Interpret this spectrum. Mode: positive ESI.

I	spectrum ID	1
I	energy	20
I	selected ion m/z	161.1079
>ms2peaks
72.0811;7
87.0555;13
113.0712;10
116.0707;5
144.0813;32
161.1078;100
C10H13N2+; most likely C10H12N2 as [M+H]+. No structure assigned. This scan alone may not settle the call.
Peak formulas, by exact mass: 72.0811 C4H10N+ (loss of C6H3N); 144.0813 C10H10N+ (loss of NH3); 161.1078 C10H13N2+ precursor
Possible structures for C10H12N2 [M+H]+ (probability): Tryptamine, NCCc1c[nH]c2ccccc12 0.11; Anatabine, C1=CCC(c2cccnc2)NC1 0.08; (2-methyl-3H-indol-5-yl)methanamine, CC1=Nc2ccc(CN)cc2C1 0.04; 1-(1H-indol-4-yl)ethanamine, CC(N)c1cccc2[nH]ccc12 0.03; other 0.74

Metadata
Organism or sample type: Bacteroides uniformis
Instrument: Thermo Orbitrap Exploris 480
Medium: tryptic soy broth
Strain: strain C7
Material: culture supernatant
Run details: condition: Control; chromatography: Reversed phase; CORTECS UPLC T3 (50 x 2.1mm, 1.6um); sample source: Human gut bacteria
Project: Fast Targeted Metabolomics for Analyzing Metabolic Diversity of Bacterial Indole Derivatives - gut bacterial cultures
